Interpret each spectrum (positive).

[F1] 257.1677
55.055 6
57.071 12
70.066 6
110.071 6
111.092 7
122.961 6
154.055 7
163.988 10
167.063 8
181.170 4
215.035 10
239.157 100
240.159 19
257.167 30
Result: Neutral losses: H2O to 239.157. Ranked ion formulas (unconfirmed): C13H25N2OS+ (58% of fragment height). Top candidate: [M+H]+ of C13H24N2OS. Assuming C13H25N2OS+: assigned ions: 239.157 C13H23N2S+, 181.170 C11H21N2+, 111.092 C6H11N2+, 70.066 C4H8N+, 57.071 C4H9+, 55.055 C4H7+. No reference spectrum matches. Elutes at 292 s.

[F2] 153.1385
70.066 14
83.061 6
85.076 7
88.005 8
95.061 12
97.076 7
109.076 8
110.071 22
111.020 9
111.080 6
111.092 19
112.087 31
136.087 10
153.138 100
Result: The ion is C9H17N2+. Elutes at 293 s.

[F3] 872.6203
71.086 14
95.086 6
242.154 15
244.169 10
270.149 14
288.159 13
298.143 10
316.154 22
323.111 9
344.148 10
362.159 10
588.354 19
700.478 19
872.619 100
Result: By mass alone: 95.086 C7H11+, 71.086 C5H11+. No formula scored well. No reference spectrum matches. Elutes at 292 s.

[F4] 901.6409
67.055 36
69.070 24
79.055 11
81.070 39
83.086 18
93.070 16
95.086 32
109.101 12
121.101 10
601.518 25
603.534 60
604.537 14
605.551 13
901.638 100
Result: By mass alone: 121.101 C9H13+, 109.101 C8H13+, 95.086 C7H11+, 93.070 C7H9+, 83.086 C6H11+, 81.070 C6H9+, 79.055 C6H7+, 69.070 C5H9+, 67.055 C5H7+. No formula scored well. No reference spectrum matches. Elutes at 295 s.

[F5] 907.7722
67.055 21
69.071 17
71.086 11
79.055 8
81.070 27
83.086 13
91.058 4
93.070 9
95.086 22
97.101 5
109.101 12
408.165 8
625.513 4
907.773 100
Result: Tentative composition C57H104NaO6+. Elutes at 294 s.
Fragment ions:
  67.055 C5H7+
  69.071 C5H9+
  71.086 C5H11+
  79.055 C6H7+
  81.070 C6H9+
  83.086 C6H11+
  93.070 C7H9+
  95.086 C7H11+
  97.101 C7H13+
  109.101 C8H13+
  907.773 precursor

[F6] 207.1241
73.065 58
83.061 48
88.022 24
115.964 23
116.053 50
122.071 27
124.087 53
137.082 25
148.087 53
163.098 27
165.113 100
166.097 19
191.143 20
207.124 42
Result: Tentative composition C10H15N4O+. Estimated probability 0.60. Elutes at 290 s.
Fragment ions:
  73.065 C4H9O+ loss of C6H6N4
  83.061 C4H7N2+ loss of C6H8N2O
  122.071 C6H8N3+ loss of C4H7NO
  124.087 C6H10N3+ loss of C4H5NO
  137.082 C6H9N4+ loss of C4H6O
  148.087 C8H10N3+ loss of C2H5NO
  163.098 C8H11N4+ loss of C2H4O
  165.113 C8H13N4+ loss of C2H2O
  166.097 C8H12N3O+ loss of C2H3N
  207.124 precursor

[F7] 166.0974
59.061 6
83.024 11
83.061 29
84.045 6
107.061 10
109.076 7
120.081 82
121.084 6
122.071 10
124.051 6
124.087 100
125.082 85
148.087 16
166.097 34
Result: Likely formula C8H11N3O ([M+H]+, ion C8H12N3O+). Elutes at 291 s.

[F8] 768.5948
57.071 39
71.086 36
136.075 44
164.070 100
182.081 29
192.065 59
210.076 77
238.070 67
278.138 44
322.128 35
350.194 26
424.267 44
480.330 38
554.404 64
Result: Tentative composition C44H83NO7P+. This scan alone may not settle the call. Estimated probability 0.54. Elutes at 295 s.
Fragment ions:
  57.071 C4H9+
  71.086 C5H11+
  136.075 C8H10NO+
  164.070 C9H10NO2+
  182.081 C9H12NO3+
  192.065 C10H10NO3+
  210.076 C10H12NO4+
  278.138 C15H20NO4+

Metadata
MS platform: Q Exactive Plus
Study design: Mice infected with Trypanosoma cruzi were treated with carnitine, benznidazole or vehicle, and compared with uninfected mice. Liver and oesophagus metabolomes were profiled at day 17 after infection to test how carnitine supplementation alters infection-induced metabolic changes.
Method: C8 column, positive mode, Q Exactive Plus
Run type: blank
Study: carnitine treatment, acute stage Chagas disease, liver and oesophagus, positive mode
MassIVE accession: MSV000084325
